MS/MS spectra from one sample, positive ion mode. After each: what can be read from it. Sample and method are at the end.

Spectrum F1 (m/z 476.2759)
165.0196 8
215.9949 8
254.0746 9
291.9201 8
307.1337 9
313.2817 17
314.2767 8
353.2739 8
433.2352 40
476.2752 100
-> Ion formula probably C21H44NNaO7P+. Observed at 6.0 min.

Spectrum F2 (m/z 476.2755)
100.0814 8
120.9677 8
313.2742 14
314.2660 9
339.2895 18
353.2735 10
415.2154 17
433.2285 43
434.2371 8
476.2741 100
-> Likely formula C21H44NO7P ([M+Na]+, ion C21H44NNaO7P+). Observed at 6.0 min.

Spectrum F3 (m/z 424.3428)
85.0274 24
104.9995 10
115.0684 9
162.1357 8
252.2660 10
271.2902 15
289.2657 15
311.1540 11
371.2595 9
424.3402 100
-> Ion formula probably C25H46NO4+. Observed at 6.0 min.

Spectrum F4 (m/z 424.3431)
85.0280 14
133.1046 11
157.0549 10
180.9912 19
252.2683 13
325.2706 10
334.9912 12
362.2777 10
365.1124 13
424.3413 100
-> Ion formula probably C25H46NO4+. This scan alone may not settle the call. Observed at 6.1 min.

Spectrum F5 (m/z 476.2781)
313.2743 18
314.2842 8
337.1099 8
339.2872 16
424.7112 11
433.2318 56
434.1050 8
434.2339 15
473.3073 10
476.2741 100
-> Tentatively the lipid LPE 16:0 (C21H44NO7P, [M+Na]+). Observed at 6.1 min.

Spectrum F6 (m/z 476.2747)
238.9875 8
313.2758 16 C19H37O3+
339.2875 15 C19H40NaO3+
415.2617 11 C20H41NaO5P+
416.2155 9 C18H36NNaO6P+
433.2342 42 C19H39NaO7P+
434.2237 9
459.3033 9
473.3238 17
476.2740 100 C21H44NNaO7P+ precursor
-> Tentatively the lipid LPE 16:0 (C21H44NO7P, [M+Na]+). Observed at 6.1 min.

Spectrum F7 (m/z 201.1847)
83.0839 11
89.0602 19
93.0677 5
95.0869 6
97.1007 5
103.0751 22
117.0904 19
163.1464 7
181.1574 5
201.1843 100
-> Composition C12H25O2+; not identified further. This scan alone may not settle the call. Observed at 6.1 min.

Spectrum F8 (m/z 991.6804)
104.1060 38 C5H14NO+
184.0724 100 C5H15NO4P+
185.0689 10 C4H14N2O4P+
313.2665 11
337.1087 10
478.3369 10
496.3327 79
497.3479 39
518.3176 28
991.6747 70 C48H101N2O14P2+ precursor
-> Composition C48H101N2O14P2+; not identified further. This scan alone may not settle the call. Observed at 6.2 min.

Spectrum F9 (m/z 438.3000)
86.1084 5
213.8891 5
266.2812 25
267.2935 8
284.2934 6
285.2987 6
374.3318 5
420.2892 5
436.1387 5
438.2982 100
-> Composition C21H45NO6P+; not identified further. This scan alone may not settle the call. Observed at 6.3 min.

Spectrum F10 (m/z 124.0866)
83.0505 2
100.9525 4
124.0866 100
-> Ion formula probably C6H10N3+. This scan alone may not settle the call. Observed at 6.3 min.

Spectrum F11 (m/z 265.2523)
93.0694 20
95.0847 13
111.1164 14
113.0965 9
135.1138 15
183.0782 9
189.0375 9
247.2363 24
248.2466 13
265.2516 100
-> Composition C18H33O+; not identified further. Observed at 6.3 min.

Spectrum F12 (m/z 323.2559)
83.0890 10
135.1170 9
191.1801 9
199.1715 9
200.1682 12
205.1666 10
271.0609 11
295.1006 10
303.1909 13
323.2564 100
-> Ion formula probably C20H35O3+. This scan alone may not settle the call. Observed at 6.3 min.

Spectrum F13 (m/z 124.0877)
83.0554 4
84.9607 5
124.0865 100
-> Ion formula probably C6H10N3+. This scan alone may not settle the call. Observed at 6.4 min.

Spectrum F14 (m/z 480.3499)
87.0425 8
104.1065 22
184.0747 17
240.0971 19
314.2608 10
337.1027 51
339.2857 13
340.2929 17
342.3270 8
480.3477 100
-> Small ions: 104.1065 C5H14NO+. Often a marker: 104.1065 (choline); isomers are possible. Formula: undetermined. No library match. Observed at 6.5 min.

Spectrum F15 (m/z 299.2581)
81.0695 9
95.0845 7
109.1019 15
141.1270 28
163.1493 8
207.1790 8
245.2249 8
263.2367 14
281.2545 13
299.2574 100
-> Composition C18H35O3+; not identified further. Observed at 6.5 min.

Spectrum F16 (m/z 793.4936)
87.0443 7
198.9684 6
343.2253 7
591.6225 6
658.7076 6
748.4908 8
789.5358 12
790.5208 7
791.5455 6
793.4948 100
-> Ion formula probably C42H75NaO10P+. Another ion of the same compound would help confirm this. Observed at 6.5 min.

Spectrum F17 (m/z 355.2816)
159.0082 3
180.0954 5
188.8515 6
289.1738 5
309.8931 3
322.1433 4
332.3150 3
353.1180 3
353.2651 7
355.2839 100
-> Ion formula probably C21H39O4+. This scan alone may not settle the call. Observed at 6.5 min.

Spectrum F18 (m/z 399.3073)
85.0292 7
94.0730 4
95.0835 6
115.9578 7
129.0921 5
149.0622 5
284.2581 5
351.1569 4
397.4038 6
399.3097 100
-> Ion formula probably C21H44NaO5+. Another ion of the same compound would help confirm this. Observed at 6.5 min.

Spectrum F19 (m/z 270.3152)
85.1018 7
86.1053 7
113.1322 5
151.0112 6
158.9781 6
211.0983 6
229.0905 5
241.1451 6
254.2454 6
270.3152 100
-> Composition C18H40N+; not identified further. Observed at 6.6 min.

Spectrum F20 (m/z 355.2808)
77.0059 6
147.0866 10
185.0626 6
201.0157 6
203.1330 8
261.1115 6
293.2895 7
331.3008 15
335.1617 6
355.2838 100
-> Ion formula probably C19H40NaO4+. Another ion of the same compound would help confirm this. Observed at 6.6 min.

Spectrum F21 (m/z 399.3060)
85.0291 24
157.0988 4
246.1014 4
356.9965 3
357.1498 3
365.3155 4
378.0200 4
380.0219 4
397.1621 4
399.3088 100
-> Ion formula probably C21H44NaO5+. Another ion of the same compound would help confirm this. Observed at 6.6 min.

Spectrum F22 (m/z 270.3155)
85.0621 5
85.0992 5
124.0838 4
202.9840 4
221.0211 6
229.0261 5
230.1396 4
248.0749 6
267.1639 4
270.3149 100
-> Ion formula probably C18H40N+. Observed at 6.6 min.

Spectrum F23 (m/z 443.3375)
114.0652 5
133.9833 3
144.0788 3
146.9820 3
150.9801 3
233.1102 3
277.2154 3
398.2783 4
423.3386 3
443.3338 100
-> Ion formula probably C23H48NaO6+. Another ion of the same compound would help confirm this. Observed at 6.6 min.

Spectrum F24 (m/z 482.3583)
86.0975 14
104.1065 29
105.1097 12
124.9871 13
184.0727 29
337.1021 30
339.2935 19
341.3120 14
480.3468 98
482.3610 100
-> Composition C24H53NO6P+; not identified further. This scan alone may not settle the call. Observed at 6.6 min.

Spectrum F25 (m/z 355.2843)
81.0711 3 C6H9+
83.0904 6
109.1005 10 C8H13+
135.1163 5 C10H15+
245.2269 20 C18H29+
263.2351 24 C18H31O+
331.3032 6
337.2749 9 C21H37O3+
338.2716 3
355.2820 100 C21H39O4+ precursor
-> Likely the lipid MG 18:2 (C21H38O4, [M+H]+). Observed at 6.8 min.

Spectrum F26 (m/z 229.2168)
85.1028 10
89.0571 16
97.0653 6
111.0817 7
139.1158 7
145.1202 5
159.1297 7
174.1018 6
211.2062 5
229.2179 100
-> Composition C14H29O2+; not identified further. Observed at 6.8 min.

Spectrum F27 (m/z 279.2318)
81.0705 20 C6H9+
95.0850 24 C7H11+
109.1011 24 C8H13+
123.1159 33 C9H15+
137.1333 10 C10H17+
195.1404 5
209.1476 6
237.1854 4 C15H25O2+
261.2201 7 C18H29O+
279.2325 100 C18H31O2+ precursor
-> Likely the lipid FA 18:3 (C18H30O2, [M+H]+). Observed at 6.8 min.

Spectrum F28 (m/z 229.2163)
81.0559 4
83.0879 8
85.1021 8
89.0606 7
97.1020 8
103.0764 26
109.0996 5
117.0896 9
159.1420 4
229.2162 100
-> Composition C14H29O2+; not identified further. This scan alone may not settle the call. Observed at 6.8 min.

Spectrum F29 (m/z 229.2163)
81.0710 4 C6H9+
85.1014 12 C6H13+
89.0610 12
95.0863 5 C7H11+
103.0746 15 C5H11O2+
117.0902 7 C6H13O2+
125.0955 3 C8H13O+
131.1083 3
145.1218 3 C8H17O2+
229.2165 100 C14H29O2+ precursor
-> Likely the lipid FA 14:0 (C14H28O2, [M+H]+). Observed at 6.8 min.

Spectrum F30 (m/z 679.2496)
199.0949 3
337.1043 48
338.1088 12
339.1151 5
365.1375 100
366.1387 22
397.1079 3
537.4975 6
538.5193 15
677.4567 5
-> Ion formula probably C35H35N8O5S+. This scan alone may not settle the call. Observed at 6.9 min.
Possible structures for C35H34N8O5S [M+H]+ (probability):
  [C-]#[N+]C(=Cc1cc2c(s1)-c1ccc(N(C)CCOC(=O)NCc3ccc(COc4nc(N)nc5nc[nH]c45)cc3)cc1C2(C)C)C(=O)OC, p=0.13
  COC(=O)C(C#N)=Cc1cc2c(s1)-c1ccc(N(C)CCOC(=O)NCc3ccc(COc4nc(N)nc5nc[nH]c45)cc3)cc1C2(C)C, p=0.06
  other, p=0.81

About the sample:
Organism or sample type: Homo sapiens
MS platform: impact
Preparation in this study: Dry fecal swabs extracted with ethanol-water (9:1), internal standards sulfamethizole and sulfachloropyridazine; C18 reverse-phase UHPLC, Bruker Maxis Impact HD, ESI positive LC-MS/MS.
Material: feces
Time: day 2
Method: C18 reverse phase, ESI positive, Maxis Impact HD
Clinical group: healthy
Extract: ethanol-water (9:1)
Dataset: Malawi Legume Study
Tags: Stool, metabolomics
